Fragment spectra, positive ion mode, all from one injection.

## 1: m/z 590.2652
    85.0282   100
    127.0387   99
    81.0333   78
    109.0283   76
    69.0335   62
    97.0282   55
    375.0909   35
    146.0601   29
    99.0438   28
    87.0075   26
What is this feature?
Best ion formula, uncertain: C23H44NO16+. CE 27.5.
Assigned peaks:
  69.0335: C4H5O+
  81.0333: C5H5O+
  85.0282: C4H5O2+
  87.0075: C3H3O3+
  97.0282: C5H5O2+
  99.0438: C5H7O2+
  109.0283: C6H5O2+
  127.0387: C6H7O3+

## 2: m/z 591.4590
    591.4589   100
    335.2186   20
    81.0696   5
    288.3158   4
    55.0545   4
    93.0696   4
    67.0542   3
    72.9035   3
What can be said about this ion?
Small ions: 93.0696 C7H9+, 81.0696 C6H9+, 67.0542 C5H7+, 55.0545 C4H7+. Tentative formulas, best first: C34H64NaO6+ (score 0.12, explains 76%). CE 27.5.

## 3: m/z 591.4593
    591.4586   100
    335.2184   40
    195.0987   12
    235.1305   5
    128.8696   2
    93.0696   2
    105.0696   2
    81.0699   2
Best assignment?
Small ions: 105.0696 C8H9+, 93.0696 C7H9+, 81.0699 C6H9+. Tentative formulas, best first: C34H64NaO6+ (score 0.18, explains 91%). CE 27.5.

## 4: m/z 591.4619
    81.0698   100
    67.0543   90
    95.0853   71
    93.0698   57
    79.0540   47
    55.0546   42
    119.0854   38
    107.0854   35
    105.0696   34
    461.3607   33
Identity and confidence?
Best ion formula, uncertain: C36H63O6+. This spectrum alone may not be enough to confirm it. CE 27.5.
Assigned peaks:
  55.0546: C4H7+
  67.0543: C5H7+
  79.0540: C6H7+
  81.0698: C6H9+
  93.0698: C7H9+
  95.0853: C7H11+
  105.0696: C8H9+
  107.0854: C8H11+
  119.0854: C9H11+
  461.3607: C29H49O4+ (loss of C7H14O2)

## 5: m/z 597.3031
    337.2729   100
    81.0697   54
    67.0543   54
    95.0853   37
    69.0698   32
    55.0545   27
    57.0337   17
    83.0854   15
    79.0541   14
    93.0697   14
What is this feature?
Tentatively the lipid LPI 18:2 (C27H49O12P, [M+H]+). CE 27.5.
Assigned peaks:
  55.0545: C4H7+
  57.0337: C3H5O+
  67.0543: C5H7+
  69.0698: C5H9+
  79.0541: C6H7+
  81.0697: C6H9+
  83.0854: C6H11+
  93.0697: C7H9+
  95.0853: C7H11+
  337.2729: C21H37O3+

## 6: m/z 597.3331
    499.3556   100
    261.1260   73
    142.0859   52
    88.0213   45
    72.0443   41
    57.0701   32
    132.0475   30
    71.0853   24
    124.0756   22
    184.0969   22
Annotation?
Tentatively hexadecanoyl-4'-phosphopantetheine, CCCCCCCCCCCCCCCC(=O)SCCNC(=O)CCNC(=O)C(O)C(C)(C)COP(=O)(O)O or a related isomer (C27H53N2O8PS, [M+H]+). CE 27.5.
Structure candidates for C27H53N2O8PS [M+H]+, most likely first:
  hexadecanoyl-4'-phosphopantetheine, CCCCCCCCCCCCCCCC(=O)SCCNC(=O)CCNC(=O)C(O)C(C)(C)COP(=O)(O)O, p=50%
  something else, p=50%
Assigned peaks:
  57.0701: C4H9+
  71.0853: C5H11+
  72.0443: C3H6NO+
  88.0213: C3H6NS+
  124.0756: C7H10NO+
  132.0475: C5H10NOS+
  142.0859: C7H12NO2+
  184.0969: C9H14NO3+
  499.3556: C27H51N2O4S+ (loss of H3PO4)

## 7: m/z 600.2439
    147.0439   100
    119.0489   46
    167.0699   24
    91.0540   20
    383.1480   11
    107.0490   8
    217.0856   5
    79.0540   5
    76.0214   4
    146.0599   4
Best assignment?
Tentative formulas, best first: C31H38NO11+ (score 0.81, explains 94%). Assuming C31H38NO11+: assigned ions: 383.1480 C22H23O6+, 217.0856 C13H13O3+, 167.0699 C9H11O3+, 147.0439 C9H7O2+, 119.0489 C8H7O+, 107.0490 C7H7O+, 91.0540 C7H7+, 79.0540 C6H7+. CE 27.5.

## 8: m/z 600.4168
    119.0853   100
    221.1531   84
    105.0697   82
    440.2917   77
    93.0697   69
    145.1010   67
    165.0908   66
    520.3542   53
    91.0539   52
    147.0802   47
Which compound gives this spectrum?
Small ions: 145.1010 C11H13+, 119.0853 C9H11+, 105.0697 C8H9+, 93.0697 C7H9+, 91.0539 C7H7+. Possible markers: 91.0539 (benzyl or tropylium). CE 27.5.

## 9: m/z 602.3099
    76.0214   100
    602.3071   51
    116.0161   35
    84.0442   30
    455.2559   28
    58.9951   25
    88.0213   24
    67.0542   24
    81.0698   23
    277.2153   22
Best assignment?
C28H48N3O9S+; most likely C28H47N3O9S as [M+H]+. No structure assigned. Class: Carboxylic acids and derivatives. CE 27.5.
Assigned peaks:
  58.9951: C2H3S+
  67.0542: C5H7+
  76.0214: C2H6NS+
  81.0698: C6H9+
  84.0442: C4H6NO+
  88.0213: C3H6NS+
  116.0161: C4H6NOS+
  277.2153: C18H29O2+
  455.2559: C23H39N2O5S+ (loss of C5H9NO4)
  602.3071: C28H48N3O9S+ (precursor)

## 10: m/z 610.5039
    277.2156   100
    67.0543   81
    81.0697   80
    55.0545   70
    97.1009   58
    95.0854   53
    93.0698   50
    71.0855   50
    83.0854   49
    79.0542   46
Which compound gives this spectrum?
C36H68NO6+; most likely C36H64O6 as [M+NH4]+. No structure assigned. CE 27.5.
Assigned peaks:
  55.0545: C4H7+
  67.0543: C5H7+
  71.0855: C5H11+
  79.0542: C6H7+
  81.0697: C6H9+
  83.0854: C6H11+
  93.0698: C7H9+
  95.0854: C7H11+
  97.1009: C7H13+
  277.2156: C18H29O2+

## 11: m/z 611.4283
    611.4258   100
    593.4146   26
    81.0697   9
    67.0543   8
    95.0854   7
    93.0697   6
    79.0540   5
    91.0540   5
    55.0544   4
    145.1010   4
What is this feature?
Best ion formula, uncertain: C36H60NaO6+. CE 27.5.
Assigned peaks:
  55.0544: C4H7+
  67.0543: C5H7+
  79.0540: C6H7+
  81.0697: C6H9+
  91.0540: C7H7+
  93.0697: C7H9+
  95.0854: C7H11+
  145.1010: C11H13+
  593.4146: C36H58NaO5+ (loss of H2O)
  611.4258: C36H60NaO6+ (precursor)

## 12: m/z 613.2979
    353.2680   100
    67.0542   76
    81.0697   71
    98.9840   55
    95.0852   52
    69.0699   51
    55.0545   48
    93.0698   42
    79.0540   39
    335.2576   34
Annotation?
Small ions: 95.0852 C7H11+, 93.0698 C7H9+, 81.0697 C6H9+, 79.0540 C6H7+, 69.0699 C5H9+, 67.0542 C5H7+, 55.0545 C4H7+. Tentative formulas, best first: C27H50O13P+ (score 0.34, explains 100%); C32H46NaO10+ (score 0.16, explains 100%). CE 27.5.

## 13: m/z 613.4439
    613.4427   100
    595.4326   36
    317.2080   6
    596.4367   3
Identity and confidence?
C36H62NaO6+; most likely C36H62O6 as [M+Na]+. No structure assigned. CE 27.5.
Assigned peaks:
  317.2080: C18H30NaO3+
  595.4326: C36H60NaO5+ (loss of H2O)
  613.4427: C36H62NaO6+ (precursor)

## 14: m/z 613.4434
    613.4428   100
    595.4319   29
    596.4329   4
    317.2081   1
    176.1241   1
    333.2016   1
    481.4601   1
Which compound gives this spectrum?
C36H62NaO6+; most likely C36H62O6 as [M+Na]+. No structure assigned. CE 27.5.
Assigned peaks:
  317.2081: C18H30NaO3+
  595.4319: C36H60NaO5+ (loss of H2O)
  613.4428: C36H62NaO6+ (precursor)

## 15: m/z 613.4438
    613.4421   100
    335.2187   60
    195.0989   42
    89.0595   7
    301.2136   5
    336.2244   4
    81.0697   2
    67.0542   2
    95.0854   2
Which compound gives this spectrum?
Best ion formula, uncertain: C36H62NaO6+. CE 27.5.
Assigned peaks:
  67.0542: C5H7+
  81.0697: C6H9+
  195.0989: C9H16NaO3+
  301.2136: C18H30NaO2+
  335.2187: C18H32NaO4+
  613.4421: C36H62NaO6+ (precursor)

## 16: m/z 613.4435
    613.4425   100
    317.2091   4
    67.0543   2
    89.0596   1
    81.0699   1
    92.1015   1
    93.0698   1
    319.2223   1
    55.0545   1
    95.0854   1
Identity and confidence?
Best ion formula, uncertain: C36H62NaO6+. CE 27.5.
Assigned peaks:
  55.0545: C4H7+
  67.0543: C5H7+
  81.0699: C6H9+
  93.0698: C7H9+
  95.0854: C7H11+
  317.2091: C18H30NaO3+
  613.4425: C36H62NaO6+ (precursor)

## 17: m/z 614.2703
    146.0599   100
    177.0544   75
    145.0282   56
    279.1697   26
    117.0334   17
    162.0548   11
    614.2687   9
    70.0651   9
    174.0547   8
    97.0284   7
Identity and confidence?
Small ions: 97.0284 C5H5O2+, 70.0651 C4H8N+. Tentative formulas, best first: C31H40N3O10+ (score 0.17, explains 100%). CE 27.5.

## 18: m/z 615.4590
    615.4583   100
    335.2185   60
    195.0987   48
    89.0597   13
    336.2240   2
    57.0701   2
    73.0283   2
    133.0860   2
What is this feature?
Best ion formula, uncertain: C36H64NaO6+. CE 27.5.
Assigned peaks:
  195.0987: C9H16NaO3+
  335.2185: C18H32NaO4+
  615.4583: C36H64NaO6+ (precursor)

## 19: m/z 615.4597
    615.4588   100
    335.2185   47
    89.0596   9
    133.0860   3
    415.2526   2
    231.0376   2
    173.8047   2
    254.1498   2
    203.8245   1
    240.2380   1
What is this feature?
Best ion formula, uncertain: C36H64NaO6+. This spectrum alone may not be enough to confirm it. CE 27.5.
Assigned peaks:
  335.2185: C18H32NaO4+
  615.4588: C36H64NaO6+ (precursor)

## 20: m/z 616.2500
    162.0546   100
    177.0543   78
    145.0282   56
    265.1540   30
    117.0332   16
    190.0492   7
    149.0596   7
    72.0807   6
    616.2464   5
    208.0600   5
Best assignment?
Small ions: 72.0807 C4H10N+. Tentative formulas, best first: C30H38N3O11+ (score 0.16, explains 100%). CE 27.5.

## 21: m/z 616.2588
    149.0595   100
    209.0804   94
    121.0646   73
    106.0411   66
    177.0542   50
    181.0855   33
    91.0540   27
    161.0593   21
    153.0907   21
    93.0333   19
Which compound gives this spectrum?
Tentatively COc1cc(C=CCO)cc(OC)c1OC(CO)C(O)c1cc(OC)c(OC2OC(CO)C(O)C(O)C2O)c(OC)c1 or a related isomer (C28H38O14, [M+NH4]+). CE 27.5.
Assigned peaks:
  91.0540: C7H7+
  93.0333: C6H5O+
  106.0411: C7H6O+•
  121.0646: C8H9O+
  149.0595: C9H9O2+
  153.0907: C9H13O2+
  161.0593: C10H9O2+
  177.0542: C10H9O3+
  181.0855: C10H13O3+
  209.0804: C11H13O4+

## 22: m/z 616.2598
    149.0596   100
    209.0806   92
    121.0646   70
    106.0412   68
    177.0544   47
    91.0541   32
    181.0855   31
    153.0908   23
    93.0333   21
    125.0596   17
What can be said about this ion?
Tentatively COc1cc(C=CCO)cc(OC)c1OC(CO)C(O)c1cc(OC)c(OC2OC(CO)C(O)C(O)C2O)c(OC)c1 or a related isomer (C28H38O14, [M+NH4]+). CE 27.5.
Assigned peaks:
  91.0541: C7H7+
  93.0333: C6H5O+
  106.0412: C7H6O+•
  121.0646: C8H9O+
  125.0596: C7H9O2+
  149.0596: C9H9O2+
  153.0908: C9H13O2+
  177.0544: C10H9O3+
  181.0855: C10H13O3+
  209.0806: C11H13O4+

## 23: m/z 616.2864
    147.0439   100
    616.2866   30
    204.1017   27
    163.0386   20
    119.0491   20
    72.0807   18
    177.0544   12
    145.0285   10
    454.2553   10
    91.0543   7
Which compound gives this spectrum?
Best ion formula, uncertain: C31H42N3O10+. CE 27.5.
Assigned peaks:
  72.0807: C4H10N+
  91.0543: C7H7+
  119.0491: C8H7O+
  145.0285: C9H5O2+
  147.0439: C9H7O2+
  163.0386: C9H7O3+
  177.0544: C10H9O3+
  204.1017: C12H14NO2+
  616.2866: C31H42N3O10+ (precursor)

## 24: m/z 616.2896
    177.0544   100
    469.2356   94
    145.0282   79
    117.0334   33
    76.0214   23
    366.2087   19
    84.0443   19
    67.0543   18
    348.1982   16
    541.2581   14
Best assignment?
Losses from the precursor: C2H5NO2 to 541.2581. Small ions: 84.0443 C4H6NO+, 67.0543 C5H7+. Possible markers: 84.0443 (glutamate or glutamine fragment). CE 27.5.

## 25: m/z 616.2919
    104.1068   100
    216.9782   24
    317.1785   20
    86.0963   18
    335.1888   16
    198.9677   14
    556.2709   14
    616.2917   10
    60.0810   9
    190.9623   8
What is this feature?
Losses from the precursor: C2H4O2 to 556.2709. Small ions: 104.1068 C5H14NO+, 86.0963 C5H12N+, 60.0810 C3H10N+. Possible markers: 104.1068 (choline), 86.0963 (leucine or isoleucine immonium). CE 27.5.

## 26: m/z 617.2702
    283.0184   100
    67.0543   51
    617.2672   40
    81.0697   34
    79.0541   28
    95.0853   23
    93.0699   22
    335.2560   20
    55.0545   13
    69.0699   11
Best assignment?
Tentatively the lipid LPI 18:3 (C27H47O12P, [M+Na]+). CE 27.5.
Assigned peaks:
  55.0545: C4H7+
  67.0543: C5H7+
  69.0699: C5H9+
  79.0541: C6H7+
  81.0697: C6H9+
  93.0699: C7H9+
  95.0853: C7H11+
  283.0184: C6H13NaO9P+
  335.2560: C19H36NaO3+
  617.2672: C27H47NaO12P+ (precursor)

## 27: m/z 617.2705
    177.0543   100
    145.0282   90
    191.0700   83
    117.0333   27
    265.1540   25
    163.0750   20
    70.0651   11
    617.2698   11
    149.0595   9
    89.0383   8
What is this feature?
Small ions: 89.0383 C7H5+, 70.0651 C4H8N+. Tentative formulas, best first: C31H41N2O11+ (score 0.31, explains 97%). CE 27.5.

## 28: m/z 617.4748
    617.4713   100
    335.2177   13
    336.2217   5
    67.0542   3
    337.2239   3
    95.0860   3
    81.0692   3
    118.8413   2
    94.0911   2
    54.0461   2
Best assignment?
Best ion formula, uncertain: C36H66NaO6+. CE 27.5.
Assigned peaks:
  67.0542: C5H7+
  81.0692: C6H9+
  95.0860: C7H11+
  335.2177: C18H32NaO4+
  617.4713: C36H66NaO6+ (precursor)

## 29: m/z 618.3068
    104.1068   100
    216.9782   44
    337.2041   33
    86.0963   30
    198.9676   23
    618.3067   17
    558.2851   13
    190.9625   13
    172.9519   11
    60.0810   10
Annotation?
Losses from the precursor: C2H4O2 to 558.2851. Small ions: 104.1068 C5H14NO+, 86.0963 C5H12N+, 60.0810 C3H10N+. Possible markers: 104.1068 (choline), 86.0963 (leucine or isoleucine immonium). CE 27.5.

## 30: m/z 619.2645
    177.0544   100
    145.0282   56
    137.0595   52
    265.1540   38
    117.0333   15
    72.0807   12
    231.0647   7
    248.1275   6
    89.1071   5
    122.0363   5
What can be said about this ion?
Small ions: 137.0595 C8H9O2+, 89.1071 C4H13N2+, 72.0807 C4H10N+. Tentative formulas, best first: C34H39N2O9+ (score 0.26, explains 95%). CE 27.5.

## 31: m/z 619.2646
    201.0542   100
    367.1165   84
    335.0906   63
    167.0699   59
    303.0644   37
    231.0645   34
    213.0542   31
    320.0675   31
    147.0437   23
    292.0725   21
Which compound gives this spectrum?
Tentative formulas, best first: C34H39N2O9+ (score 0.22, explains 100%). CE 27.5.

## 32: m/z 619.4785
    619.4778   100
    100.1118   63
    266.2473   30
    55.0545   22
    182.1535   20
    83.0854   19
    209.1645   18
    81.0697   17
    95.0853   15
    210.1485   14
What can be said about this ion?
Tentative formulas, best first: C35H63N4O5+ (score 0.72, explains 100%). If right, neutral C35H62N4O5, [M+H]+. Assuming C35H63N4O5+: assigned ions: 266.2473 C17H32NO+, 210.1485 C12H20NO2+, 209.1645 C12H21N2O+, 182.1535 C11H20NO+, 100.1118 C6H14N+, 95.0853 C7H11+, 83.0854 C6H11+, 81.0697 C6H9+, 55.0545 C4H7+. CE 27.5.

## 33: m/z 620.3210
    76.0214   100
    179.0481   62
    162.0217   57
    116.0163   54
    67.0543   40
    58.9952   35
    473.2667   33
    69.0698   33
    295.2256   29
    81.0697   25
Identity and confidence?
Small ions: 81.0697 C6H9+, 69.0698 C5H9+, 67.0543 C5H7+. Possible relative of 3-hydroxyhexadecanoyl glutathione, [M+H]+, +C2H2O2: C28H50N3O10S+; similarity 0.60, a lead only. CE 27.5.

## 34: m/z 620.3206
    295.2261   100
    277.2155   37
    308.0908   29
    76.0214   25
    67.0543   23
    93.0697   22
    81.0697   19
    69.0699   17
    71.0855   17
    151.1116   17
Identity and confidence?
Small ions: 151.1116 C10H15O+, 93.0697 C7H9+, 81.0697 C6H9+, 71.0855 C5H11+, 69.0699 C5H9+, 67.0543 C5H7+. CE 27.5.

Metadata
Species named by the depositors: Zea mays
Acquired on: Q Exactive
Study: Reference metabolome of Zea mays, several tissues, redundant spectra removed
